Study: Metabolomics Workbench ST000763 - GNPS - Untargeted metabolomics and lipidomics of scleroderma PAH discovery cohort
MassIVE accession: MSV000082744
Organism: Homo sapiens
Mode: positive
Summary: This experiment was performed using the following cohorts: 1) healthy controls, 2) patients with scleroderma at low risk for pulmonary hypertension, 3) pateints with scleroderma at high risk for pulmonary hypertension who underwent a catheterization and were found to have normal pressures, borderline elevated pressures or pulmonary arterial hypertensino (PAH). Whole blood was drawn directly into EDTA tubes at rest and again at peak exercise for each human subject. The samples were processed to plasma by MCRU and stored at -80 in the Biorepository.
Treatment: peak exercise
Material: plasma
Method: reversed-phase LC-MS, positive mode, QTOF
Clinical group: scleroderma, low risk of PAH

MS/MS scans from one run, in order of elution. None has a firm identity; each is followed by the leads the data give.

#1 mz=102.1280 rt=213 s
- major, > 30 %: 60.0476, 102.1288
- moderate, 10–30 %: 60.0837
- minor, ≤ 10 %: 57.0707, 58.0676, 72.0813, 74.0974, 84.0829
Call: Tentative composition C6H16N+.

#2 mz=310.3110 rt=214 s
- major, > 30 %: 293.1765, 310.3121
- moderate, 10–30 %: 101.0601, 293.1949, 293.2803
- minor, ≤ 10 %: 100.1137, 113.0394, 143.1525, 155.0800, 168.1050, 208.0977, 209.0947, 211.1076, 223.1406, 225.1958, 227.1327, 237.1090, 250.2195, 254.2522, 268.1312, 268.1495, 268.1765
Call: Ion formula C20H40NO+; adduct and structure open. A better scan would help confirm this.

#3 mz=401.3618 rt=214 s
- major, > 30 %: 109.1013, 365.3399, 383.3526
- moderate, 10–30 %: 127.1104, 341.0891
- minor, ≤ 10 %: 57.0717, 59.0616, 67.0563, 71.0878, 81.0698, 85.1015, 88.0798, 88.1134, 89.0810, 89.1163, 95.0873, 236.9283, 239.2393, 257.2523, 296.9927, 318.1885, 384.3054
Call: Tentative composition C24H49O4+. This ion alone may not settle the call. Estimated probability 0.65.
Peak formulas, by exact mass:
109.1013 = C8H13+
365.3399 = C24H45O2+ loss of 2 H2O
383.3526 = C24H47O3+ loss of H2O

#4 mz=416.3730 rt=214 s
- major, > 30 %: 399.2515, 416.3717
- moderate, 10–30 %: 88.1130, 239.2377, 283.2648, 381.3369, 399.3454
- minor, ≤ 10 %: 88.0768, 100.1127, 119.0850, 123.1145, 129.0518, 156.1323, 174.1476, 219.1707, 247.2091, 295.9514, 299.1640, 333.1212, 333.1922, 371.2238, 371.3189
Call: Ion formula C24H50NO4+; adduct and structure open. Estimated probability 0.90.
Peak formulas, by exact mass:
119.0850 = C9H11+
239.2377 = C16H31O+
283.2648 = C18H35O2+
381.3369 = C24H45O3+ loss of H2O + NH3
399.3454 = C24H47O4+ loss of NH3
416.3717 = precursor

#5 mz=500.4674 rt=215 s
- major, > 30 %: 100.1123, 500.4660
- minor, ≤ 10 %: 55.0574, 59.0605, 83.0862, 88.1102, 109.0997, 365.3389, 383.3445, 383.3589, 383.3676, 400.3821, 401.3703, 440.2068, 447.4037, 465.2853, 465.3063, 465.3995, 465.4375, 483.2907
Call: Ranked ion formulas (unconfirmed): C30H62NO4+, score 0.53. Assuming C30H62NO4+: fragments: 383.3676 C28H47+, 100.1123 C6H14N+, 83.0862 C6H11+. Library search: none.

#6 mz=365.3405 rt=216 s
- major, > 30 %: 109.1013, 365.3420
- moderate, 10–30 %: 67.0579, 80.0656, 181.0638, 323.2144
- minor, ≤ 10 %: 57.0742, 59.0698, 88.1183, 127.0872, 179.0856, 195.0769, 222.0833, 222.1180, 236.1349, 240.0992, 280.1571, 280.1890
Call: Tentative composition C24H45O2+. A better scan would help confirm this.

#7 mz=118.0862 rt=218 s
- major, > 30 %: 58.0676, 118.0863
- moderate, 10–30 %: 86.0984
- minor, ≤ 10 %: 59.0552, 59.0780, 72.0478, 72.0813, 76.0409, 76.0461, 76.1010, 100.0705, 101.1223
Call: Ion formula C5H12NO2+; adduct and structure open.

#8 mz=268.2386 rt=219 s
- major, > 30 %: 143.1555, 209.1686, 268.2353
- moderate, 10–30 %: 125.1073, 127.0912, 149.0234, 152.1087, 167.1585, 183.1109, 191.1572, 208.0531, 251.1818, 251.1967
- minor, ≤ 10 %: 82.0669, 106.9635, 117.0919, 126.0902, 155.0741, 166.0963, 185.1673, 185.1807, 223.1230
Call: Fragments with one fitting formula: 125.1073 C7H13N2+. No confident formula. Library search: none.

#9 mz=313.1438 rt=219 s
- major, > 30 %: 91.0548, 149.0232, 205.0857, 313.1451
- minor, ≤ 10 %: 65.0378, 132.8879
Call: Likely Benzyl butyl phthalate, CCCCOC(=O)c1ccccc1C(=O)OCc1ccccc1 or a close isomer (C19H20O4, [M+H]+). Estimated probability 0.81.
Candidates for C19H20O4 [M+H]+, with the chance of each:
45% Benzyl butyl phthalate, CCCCOC(=O)c1ccccc1C(=O)OCc1ccccc1
55% something else
Peak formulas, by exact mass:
65.0378 = C5H5+
91.0548 = C7H7+
149.0232 = C8H5O3+
205.0857 = C12H13O3+
313.1451 = precursor

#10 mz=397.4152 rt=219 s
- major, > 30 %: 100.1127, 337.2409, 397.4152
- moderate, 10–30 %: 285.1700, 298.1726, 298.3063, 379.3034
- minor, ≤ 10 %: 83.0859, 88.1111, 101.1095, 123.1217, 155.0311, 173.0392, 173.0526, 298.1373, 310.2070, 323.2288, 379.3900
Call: Fragments with one fitting formula: 100.1127 C6H14N+, 88.1111 C5H14N+, 83.0859 C6H11+. No confident formula. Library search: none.

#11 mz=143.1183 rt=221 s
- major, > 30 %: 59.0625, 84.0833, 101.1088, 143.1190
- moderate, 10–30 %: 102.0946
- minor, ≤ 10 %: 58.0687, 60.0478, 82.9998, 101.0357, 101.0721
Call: Tentative composition C7H15N2O+. This spectrum alone may not be enough to confirm it.

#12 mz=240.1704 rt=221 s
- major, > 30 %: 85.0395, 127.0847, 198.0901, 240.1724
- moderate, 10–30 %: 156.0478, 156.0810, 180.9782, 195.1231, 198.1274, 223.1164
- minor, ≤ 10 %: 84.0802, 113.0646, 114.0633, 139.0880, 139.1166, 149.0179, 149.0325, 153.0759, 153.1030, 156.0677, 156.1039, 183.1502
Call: Fragments with one fitting formula: 153.1030 C8H13N2O+, 85.0395 C3H5N2O+, 84.0802 C5H10N+. No confident formula. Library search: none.

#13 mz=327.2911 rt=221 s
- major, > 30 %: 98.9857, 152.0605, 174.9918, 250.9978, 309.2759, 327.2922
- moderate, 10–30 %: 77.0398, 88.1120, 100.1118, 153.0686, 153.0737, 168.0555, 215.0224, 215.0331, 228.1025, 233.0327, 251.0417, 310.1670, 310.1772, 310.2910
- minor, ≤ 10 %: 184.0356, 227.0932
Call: Fragments with one fitting formula: 100.1118 C6H14N+, 88.1120 C5H14N+. No confident formula. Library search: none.

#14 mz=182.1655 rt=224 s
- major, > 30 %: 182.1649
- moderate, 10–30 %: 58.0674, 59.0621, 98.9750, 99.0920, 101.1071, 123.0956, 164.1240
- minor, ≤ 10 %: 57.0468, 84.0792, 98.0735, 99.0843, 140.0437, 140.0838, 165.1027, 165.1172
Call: Tentative composition C10H20N3+. A better scan would help confirm this.

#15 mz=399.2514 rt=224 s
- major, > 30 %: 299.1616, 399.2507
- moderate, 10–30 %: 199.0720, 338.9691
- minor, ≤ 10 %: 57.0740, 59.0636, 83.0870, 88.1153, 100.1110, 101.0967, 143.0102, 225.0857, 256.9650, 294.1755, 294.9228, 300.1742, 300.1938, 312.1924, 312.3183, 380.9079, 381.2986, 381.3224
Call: Likely Tri(butoxyethyl)phosphate, CCCCOCCOP(=O)(OCCOCCCC)OCCOCCCC (C18H39O7P, [M+H]+). Estimated probability 0.78.
Candidates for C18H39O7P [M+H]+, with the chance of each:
78% Tri(butoxyethyl)phosphate, CCCCOCCOP(=O)(OCCOCCCC)OCCOCCCC
22% something else
Peak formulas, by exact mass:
101.0967 = C6H13O+
143.0102 = C2H8O5P+
199.0720 = C6H16O5P+
299.1616 = C12H28O6P+
399.2507 = precursor
